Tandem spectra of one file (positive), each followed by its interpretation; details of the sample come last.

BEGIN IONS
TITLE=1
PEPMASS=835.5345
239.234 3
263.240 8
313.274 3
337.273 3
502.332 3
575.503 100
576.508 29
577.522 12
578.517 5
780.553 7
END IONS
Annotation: Tentatively the lipid PI 34:2 (C43H79O13P, [M+H]+). Estimated probability 0.64. RT 7.5 min.
Peak formulas, by exact mass: 575.503 C37H67O4+

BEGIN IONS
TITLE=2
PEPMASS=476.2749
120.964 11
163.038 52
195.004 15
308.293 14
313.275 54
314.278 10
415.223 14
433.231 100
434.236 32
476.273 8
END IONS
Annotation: Tentatively the lipid LPE 16:0 (C21H44NO7P, [M+Na]+). Estimated probability 0.59. RT 7.0 min.
Peak formulas, by exact mass: 476.273 precursor; 433.231 C19H39NaO7P+ (loss of C2H5N); 415.223 C19H37NaO6P+ (loss of C2H7NO); 313.275 C19H37O3+ (loss of C2H7NNaO4P); 308.293 C18H39NNaO+ (loss of C3H5O6P); 163.038 C9H7O3+

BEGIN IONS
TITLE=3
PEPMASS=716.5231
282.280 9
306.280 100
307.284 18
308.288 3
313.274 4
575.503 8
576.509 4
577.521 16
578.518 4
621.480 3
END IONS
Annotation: [M+H]+ of C39H74NO8P; a weak lead is LNAPE 16:0/N-18:2, CCCCCC=CCC=CCCCCCCCC(=O)NCCOP(=O)(O)OCC(O)COC(=O)CCCCCCCCCCCCCCC or something close to it. Estimated probability 0.68. RT 9.2 min.
Ranked candidates for C39H74NO8P [M+H]+: LNAPE 16:0/N-18:2, CCCCCC=CCC=CCCCCCCCC(=O)NCCOP(=O)(O)OCC(O)COC(=O)CCCCCCCCCCCCCCC 68%; CCCCCC=CCC=CCCCCCCCC(=O)NCCOP(=O)(O)OCC(COCCCCCCCCCCCCCC)OC(C)=O 8%; CCCCCC=CCC=CCCCCCCCC(=O)NCCOP(=O)(O)OCC(COCCCCCCCCCCC(C)C)OC(=O)CC 4%; none of these 20%
Peak formulas, by exact mass: 577.521 C37H69O4+ (loss of C2H6NO4P); 575.503 C37H67O4+ (loss of C2H8NO4P); 306.280 C20H36NO+

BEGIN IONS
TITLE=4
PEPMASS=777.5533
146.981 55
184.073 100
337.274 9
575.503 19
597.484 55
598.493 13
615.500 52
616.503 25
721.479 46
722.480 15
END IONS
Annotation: Precursor loses C6H10O5 to 615.500. No confident formula. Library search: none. RT 9.1 min.

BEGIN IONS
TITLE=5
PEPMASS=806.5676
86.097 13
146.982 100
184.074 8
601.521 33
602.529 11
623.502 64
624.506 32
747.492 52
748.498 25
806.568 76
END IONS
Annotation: Tentative composition C44H82NNaO8P+. Likely class: Glycerophospholipids. Estimated probability 0.74. RT 8.3 min.
Peak formulas, by exact mass: 806.568 precursor; 747.492 C41H73NaO8P+ (loss of C3H9N); 146.982 C2H5NaO4P+; 86.097 C5H12N+

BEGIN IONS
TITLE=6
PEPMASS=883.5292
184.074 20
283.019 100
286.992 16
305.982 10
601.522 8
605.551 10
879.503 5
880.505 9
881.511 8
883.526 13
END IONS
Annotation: C45H81NaO13P+; most likely C45H81O13P as [M+Na]+. No structure assigned. Likely class: Glycerophospholipids. Estimated probability 0.89. RT 9.3 min.
Peak formulas, by exact mass: 883.526 precursor; 605.551 C39H73O4+; 286.992 C8H9NaO8P+; 283.019 C6H13NaO9P+; 184.074 C9H12O4+•

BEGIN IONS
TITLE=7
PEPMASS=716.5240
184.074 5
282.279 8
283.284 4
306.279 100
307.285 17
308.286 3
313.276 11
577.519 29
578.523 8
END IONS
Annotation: [M+H]+ of C39H74NO8P; a weak lead is LNAPE 16:0/N-18:2, CCCCCC=CCC=CCCCCCCCC(=O)NCCOP(=O)(O)OCC(O)COC(=O)CCCCCCCCCCCCCCC or something close to it. Likely class: Glycerophospholipids. Estimated probability 0.69. RT 7.9 min.
Ranked candidates for C39H74NO8P [M+H]+: LNAPE 16:0/N-18:2, CCCCCC=CCC=CCCCCCCCC(=O)NCCOP(=O)(O)OCC(O)COC(=O)CCCCCCCCCCCCCCC 69%; CCCCCC=CCC=CCCCCCCCC(=O)NCCOP(=O)(O)OCC(COCCCCCCCCCCCCCC)OC(C)=O 8%; CCCCCC=CCC=CCCCCCCCC(=O)NCCOP(=O)(O)OCC(COCCCCCCCCCCC(C)C)OC(=O)CC 4%; none of these 19%
Peak formulas, by exact mass: 577.519 C37H69O4+ (loss of C2H6NO4P); 313.276 C22H35N+•; 306.279 C20H36NO+; 282.279 C18H36NO+

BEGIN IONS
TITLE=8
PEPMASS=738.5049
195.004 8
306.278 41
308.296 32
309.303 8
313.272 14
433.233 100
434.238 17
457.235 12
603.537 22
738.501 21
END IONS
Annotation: [M+Na]+ of C39H74NO8P; probably LNAPE 16:0/N-18:2, CCCCCC=CCC=CCCCCCCCC(=O)NCCOP(=O)(O)OCC(O)COC(=O)CCCCCCCCCCCCCCC or a near isomer. Likely class: Glycerophospholipids. Estimated probability 0.78. RT 8.7 min.
Ranked candidates for C39H74NO8P [M+Na]+: LNAPE 16:0/N-18:2, CCCCCC=CCC=CCCCCCCCC(=O)NCCOP(=O)(O)OCC(O)COC(=O)CCCCCCCCCCCCCCC 78%; none of these 22%
Peak formulas, by exact mass: 738.501 precursor; 457.235 C23H38O7P+; 433.233 C19H39NaO7P+; 313.272 C19H37O3+; 306.278 C20H36NO+; 195.004 C3H9NaO6P+

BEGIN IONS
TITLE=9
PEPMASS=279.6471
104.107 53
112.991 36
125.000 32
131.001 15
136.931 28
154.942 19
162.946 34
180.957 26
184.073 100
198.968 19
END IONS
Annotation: No confident formula. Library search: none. RT 6.8 min.

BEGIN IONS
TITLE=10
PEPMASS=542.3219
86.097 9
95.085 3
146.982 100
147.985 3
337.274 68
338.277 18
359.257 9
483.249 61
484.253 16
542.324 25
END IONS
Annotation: C26H50NNaO7P+; most likely C26H50NO7P as [M+Na]+. No structure assigned. Likely class: Glycerophospholipids. Estimated probability 1.00. RT 6.8 min.
Peak formulas, by exact mass: 542.324 precursor; 483.249 C23H41NaO7P+ (loss of C3H9N); 337.274 C21H37O3+; 146.982 C2H5NaO4P+; 86.097 C5H12N+

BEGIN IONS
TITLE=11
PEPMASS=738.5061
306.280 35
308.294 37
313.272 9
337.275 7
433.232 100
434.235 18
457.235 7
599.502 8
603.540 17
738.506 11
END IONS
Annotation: [M+Na]+ of C39H74NO8P; probably LNAPE 16:0/N-18:2, CCCCCC=CCC=CCCCCCCCC(=O)NCCOP(=O)(O)OCC(O)COC(=O)CCCCCCCCCCCCCCC or a near isomer. Estimated probability 0.78. RT 8.8 min.
Ranked candidates for C39H74NO8P [M+Na]+: LNAPE 16:0/N-18:2, CCCCCC=CCC=CCCCCCCCC(=O)NCCOP(=O)(O)OCC(O)COC(=O)CCCCCCCCCCCCCCC 78%; none of these 22%
Peak formulas, by exact mass: 738.506 precursor; 599.502 C37H68NaO4+ (loss of C2H6NO4P); 457.235 C23H38O7P+; 433.232 C19H39NaO7P+; 337.275 C21H37O3+; 308.294 C20H38NO+; 306.280 C20H36NO+

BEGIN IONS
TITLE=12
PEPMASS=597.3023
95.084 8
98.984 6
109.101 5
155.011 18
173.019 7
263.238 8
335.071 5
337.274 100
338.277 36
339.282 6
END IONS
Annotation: Tentatively the lipid LPI 18:2 (C27H49O12P, [M+H]+). Estimated probability 0.66. RT 6.6 min.
Peak formulas, by exact mass: 337.274 C21H37O3+; 155.011 C3H8O5P+; 109.101 C8H13+; 98.984 H4O4P+

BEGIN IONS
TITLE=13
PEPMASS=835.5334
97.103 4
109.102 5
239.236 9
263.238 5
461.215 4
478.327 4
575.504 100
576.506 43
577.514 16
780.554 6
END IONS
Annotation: Tentatively the lipid PI 34:2 (C43H79O13P, [M+H]+). Estimated probability 0.63. RT 7.5 min.
Peak formulas, by exact mass: 575.504 C37H67O4+; 461.215 C18H38O11P+; 239.236 C16H31O+; 109.102 C8H13+

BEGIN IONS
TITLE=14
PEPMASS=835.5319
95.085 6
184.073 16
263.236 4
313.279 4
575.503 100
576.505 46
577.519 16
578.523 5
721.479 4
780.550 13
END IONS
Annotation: Tentatively the lipid PI 34:2 (C43H79O13P, [M+H]+). Estimated probability 0.63. RT 8.1 min.
Peak formulas, by exact mass: 577.519 C37H69O4+; 575.503 C37H67O4+; 184.073 C9H12O4+•; 95.085 C7H11+

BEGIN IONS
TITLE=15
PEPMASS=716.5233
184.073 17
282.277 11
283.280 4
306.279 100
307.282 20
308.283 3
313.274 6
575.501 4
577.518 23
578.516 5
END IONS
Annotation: [M+H]+ of C39H74NO8P; a weak lead is LNAPE 16:0/N-18:2, CCCCCC=CCC=CCCCCCCCC(=O)NCCOP(=O)(O)OCC(O)COC(=O)CCCCCCCCCCCCCCC or something close to it. Likely class: Glycerophospholipids. Estimated probability 0.68. RT 8.3 min.
Ranked candidates for C39H74NO8P [M+H]+: LNAPE 16:0/N-18:2, CCCCCC=CCC=CCCCCCCCC(=O)NCCOP(=O)(O)OCC(O)COC(=O)CCCCCCCCCCCCCCC 68%; CCCCCC=CCC=CCCCCCCCC(=O)NCCOP(=O)(O)OCC(COCCCCCCCCCCCCCC)OC(C)=O 8%; CCCCCC=CCC=CCCCCCCCC(=O)NCCOP(=O)(O)OCC(COCCCCCCCCCCC(C)C)OC(=O)CC 4%; none of these 20%
Peak formulas, by exact mass: 578.516 C36H68NO4+ (loss of C3H7O4P); 577.518 C37H69O4+ (loss of C2H6NO4P); 313.274 C19H37O3+; 306.279 C20H36NO+; 184.073 C5H15NO4P+

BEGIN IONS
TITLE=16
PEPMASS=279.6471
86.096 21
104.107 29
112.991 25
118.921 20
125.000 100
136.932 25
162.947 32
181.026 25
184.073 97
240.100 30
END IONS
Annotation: No confident formula. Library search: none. RT 6.8 min.

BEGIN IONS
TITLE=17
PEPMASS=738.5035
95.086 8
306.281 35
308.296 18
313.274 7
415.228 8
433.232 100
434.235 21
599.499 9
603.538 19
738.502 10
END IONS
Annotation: [M+Na]+ of C39H74NO8P; probably LNAPE 16:0/N-18:2, CCCCCC=CCC=CCCCCCCCC(=O)NCCOP(=O)(O)OCC(O)COC(=O)CCCCCCCCCCCCCCC or a near isomer. Estimated probability 0.76. RT 8.3 min.
Ranked candidates for C39H74NO8P [M+Na]+: LNAPE 16:0/N-18:2, CCCCCC=CCC=CCCCCCCCC(=O)NCCOP(=O)(O)OCC(O)COC(=O)CCCCCCCCCCCCCCC 76%; none of these 24%
Peak formulas, by exact mass: 738.502 precursor; 599.499 C37H68NaO4+ (loss of C2H6NO4P); 433.232 C19H39NaO7P+; 313.274 C19H37O3+; 308.296 C20H38NO+; 95.086 C7H11+

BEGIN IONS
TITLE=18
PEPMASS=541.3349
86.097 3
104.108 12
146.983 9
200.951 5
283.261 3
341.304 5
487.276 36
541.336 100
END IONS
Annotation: Low-mass fragments fit 104.108 C5H14NO+, 86.097 C5H12N+. Commonly read as 104.108 (choline), though other structures fit. No confident formula. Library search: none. RT 7.7 min.

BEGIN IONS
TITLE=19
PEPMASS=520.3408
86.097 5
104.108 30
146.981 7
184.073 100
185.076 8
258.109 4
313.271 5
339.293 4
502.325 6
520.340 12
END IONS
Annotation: Tentatively the lipid LPC 18:2 (C26H50NO7P, [M+H]+). Estimated probability 0.54. RT 7.0 min.
Peak formulas, by exact mass: 520.340 precursor; 184.073 C5H15NO4P+; 104.108 C5H14NO+; 86.097 C5H12N+

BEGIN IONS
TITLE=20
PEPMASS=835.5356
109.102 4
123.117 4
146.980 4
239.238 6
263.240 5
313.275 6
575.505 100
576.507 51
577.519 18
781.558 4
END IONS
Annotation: Tentatively the lipid PI 34:2 (C43H79O13P, [M+H]+). Estimated probability 0.64. RT 7.6 min.
Peak formulas, by exact mass: 577.519 C37H69O4+; 575.505 C37H67O4+; 109.102 C8H13+

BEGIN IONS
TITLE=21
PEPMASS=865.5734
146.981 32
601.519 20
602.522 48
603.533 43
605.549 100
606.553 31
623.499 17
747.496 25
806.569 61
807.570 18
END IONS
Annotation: No confident formula. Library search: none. RT 9.0 min.

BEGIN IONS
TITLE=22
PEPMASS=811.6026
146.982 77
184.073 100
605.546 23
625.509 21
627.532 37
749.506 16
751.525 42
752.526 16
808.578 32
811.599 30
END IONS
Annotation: Tentative composition C46H85NO8P+. The selected precursor is its M+1 isotope peak. RT 9.3 min.

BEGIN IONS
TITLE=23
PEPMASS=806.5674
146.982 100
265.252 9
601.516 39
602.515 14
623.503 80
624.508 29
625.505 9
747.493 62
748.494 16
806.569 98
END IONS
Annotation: Tentative composition C44H82NNaO8P+. Likely class: Glycerophospholipids. Estimated probability 0.74. RT 7.9 min.
Peak formulas, by exact mass: 806.569 precursor; 747.493 C41H73NaO8P+ (loss of C3H9N); 602.515 C38H68NO4+; 265.252 C18H33O+; 146.982 C2H5NaO4P+

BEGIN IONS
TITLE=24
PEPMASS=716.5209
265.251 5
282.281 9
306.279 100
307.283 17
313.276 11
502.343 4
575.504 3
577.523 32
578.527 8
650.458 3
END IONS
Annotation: [M+H]+ of C39H74NO8P; a weak lead is LNAPE 16:0/N-18:2, CCCCCC=CCC=CCCCCCCCC(=O)NCCOP(=O)(O)OCC(O)COC(=O)CCCCCCCCCCCCCCC or something close to it. Likely class: Glycerophospholipids. Estimated probability 0.68. RT 7.9 min.
Ranked candidates for C39H74NO8P [M+H]+: LNAPE 16:0/N-18:2, CCCCCC=CCC=CCCCCCCCC(=O)NCCOP(=O)(O)OCC(O)COC(=O)CCCCCCCCCCCCCCC 68%; CCCCCC=CCC=CCCCCCCCC(=O)NCCOP(=O)(O)OCC(COCCCCCCCCCCCCCC)OC(C)=O 8%; CCCCCC=CCC=CCCCCCCCC(=O)NCCOP(=O)(O)OCC(COCCCCCCCCCCC(C)C)OC(=O)CC 4%; none of these 20%
Peak formulas, by exact mass: 313.276 C22H35N+•; 306.279 C20H36NO+

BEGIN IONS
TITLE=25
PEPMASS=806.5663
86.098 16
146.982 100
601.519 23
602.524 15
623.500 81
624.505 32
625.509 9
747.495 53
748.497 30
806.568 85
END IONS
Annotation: Tentative composition C44H82NNaO8P+. Likely class: Glycerophospholipids. Estimated probability 0.74. RT 8.8 min.
Peak formulas, by exact mass: 806.568 precursor; 747.495 C41H73NaO8P+ (loss of C3H9N); 601.519 C39H69O4+; 146.982 C2H5NaO4P+

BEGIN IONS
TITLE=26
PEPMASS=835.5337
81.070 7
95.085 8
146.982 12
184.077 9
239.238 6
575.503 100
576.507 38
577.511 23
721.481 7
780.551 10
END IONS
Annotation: Tentatively the lipid PI 34:2 (C43H79O13P, [M+H]+). A better scan would help confirm this. Estimated probability 0.67. RT 8.7 min.
Peak formulas, by exact mass: 721.481 C41H70O8P+ (loss of C2H10O5); 575.503 C37H67O4+; 95.085 C7H11+; 81.070 C6H9+

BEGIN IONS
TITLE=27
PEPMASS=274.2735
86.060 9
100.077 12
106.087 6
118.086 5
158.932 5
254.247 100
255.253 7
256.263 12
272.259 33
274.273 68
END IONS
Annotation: The ion is C16H36NO2+. RT 6.0 min.

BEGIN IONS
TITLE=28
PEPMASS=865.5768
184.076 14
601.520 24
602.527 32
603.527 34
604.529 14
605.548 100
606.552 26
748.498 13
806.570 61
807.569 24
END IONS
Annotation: C45H86O13P+; most likely C45H85O13P as [M+H]+. No structure assigned. A better scan would help confirm this. Estimated probability 0.76. RT 9.1 min.
Peak formulas, by exact mass: 605.548 C39H73O4+; 602.527 C39H70O4+•; 601.520 C39H69O4+

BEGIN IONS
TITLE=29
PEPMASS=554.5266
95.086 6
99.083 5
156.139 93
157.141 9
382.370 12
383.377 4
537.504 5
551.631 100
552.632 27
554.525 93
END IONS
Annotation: Low-mass fragments fit 156.139 C9H18NO+, 95.086 C7H11+. No confident formula. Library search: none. RT 8.8 min.

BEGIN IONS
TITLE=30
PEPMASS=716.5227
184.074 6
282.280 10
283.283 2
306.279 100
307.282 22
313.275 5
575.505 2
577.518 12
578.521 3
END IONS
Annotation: [M+H]+ of C39H74NO8P; a weak lead is LNAPE 16:0/N-18:2, CCCCCC=CCC=CCCCCCCCC(=O)NCCOP(=O)(O)OCC(O)COC(=O)CCCCCCCCCCCCCCC or something close to it. Likely class: Glycerophospholipids. Estimated probability 0.69. RT 8.6 min.
Ranked candidates for C39H74NO8P [M+H]+: LNAPE 16:0/N-18:2, CCCCCC=CCC=CCCCCCCCC(=O)NCCOP(=O)(O)OCC(O)COC(=O)CCCCCCCCCCCCCCC 69%; CCCCCC=CCC=CCCCCCCCC(=O)NCCOP(=O)(O)OCC(COCCCCCCCCCCCCCC)OC(C)=O 8%; CCCCCC=CCC=CCCCCCCCC(=O)NCCOP(=O)(O)OCC(COCCCCCCCCCCC(C)C)OC(=O)CC 4%; none of these 19%
Peak formulas, by exact mass: 577.518 C37H69O4+ (loss of C2H6NO4P); 306.279 C20H36NO+; 282.280 C18H36NO+; 184.074 C5H15NO4P+

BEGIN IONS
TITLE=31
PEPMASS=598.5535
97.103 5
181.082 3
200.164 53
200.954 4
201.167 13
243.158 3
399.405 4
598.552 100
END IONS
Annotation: Candidate ion formulas, none certain: C40H72NO2+ (score 0.14, explains 36%). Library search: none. RT 8.9 min.

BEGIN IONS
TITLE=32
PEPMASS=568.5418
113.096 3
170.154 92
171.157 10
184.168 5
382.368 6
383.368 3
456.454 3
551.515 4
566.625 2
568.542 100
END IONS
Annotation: Candidate ion formulas, none certain: C34H70N3O3+ (score 0.62, explains 64%). Top candidate: [M+H]+ of C34H69N3O3. If C34H70N3O3+: fragment formulas: 551.515 C34H67N2O3+, 382.368 C24H48NO2+, 170.154 C10H20NO+. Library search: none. RT 9.0 min.

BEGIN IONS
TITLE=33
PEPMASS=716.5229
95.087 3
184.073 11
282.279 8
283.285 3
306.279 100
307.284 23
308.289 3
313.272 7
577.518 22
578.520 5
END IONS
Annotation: [M+H]+ of C39H74NO8P; a weak lead is LNAPE 16:0/N-18:2, CCCCCC=CCC=CCCCCCCCC(=O)NCCOP(=O)(O)OCC(O)COC(=O)CCCCCCCCCCCCCCC or something close to it. Estimated probability 0.68. RT 8.3 min.
Ranked candidates for C39H74NO8P [M+H]+: LNAPE 16:0/N-18:2, CCCCCC=CCC=CCCCCCCCC(=O)NCCOP(=O)(O)OCC(O)COC(=O)CCCCCCCCCCCCCCC 68%; CCCCCC=CCC=CCCCCCCCC(=O)NCCOP(=O)(O)OCC(COCCCCCCCCCCCCCC)OC(C)=O 8%; CCCCCC=CCC=CCCCCCCCC(=O)NCCOP(=O)(O)OCC(COCCCCCCCCCCC(C)C)OC(=O)CC 4%; none of these 20%
Peak formulas, by exact mass: 577.518 C37H69O4+ (loss of C2H6NO4P); 306.279 C20H36NO+; 282.279 C18H36NO+; 184.073 C5H15NO4P+

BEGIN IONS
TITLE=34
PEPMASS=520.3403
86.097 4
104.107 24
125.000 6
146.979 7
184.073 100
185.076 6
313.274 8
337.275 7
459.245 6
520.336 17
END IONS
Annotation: Tentatively the lipid LPC 18:2 (C26H50NO7P, [M+H]+). Estimated probability 0.54. RT 7.0 min.
Peak formulas, by exact mass: 520.336 precursor; 313.274 C19H37O3+; 184.073 C5H15NO4P+; 125.000 C2H6O4P+; 104.107 C5H14NO+

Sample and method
Source given for the study: food metagenome
Acquired on: maXis
Preparation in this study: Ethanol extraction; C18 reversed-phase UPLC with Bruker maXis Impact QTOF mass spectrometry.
Extract: ethanol
Method: C18 RP-UPLC, Bruker maXis Impact QTOF
Material: food
Study: ONR - Human Diet - QTOF
MassIVE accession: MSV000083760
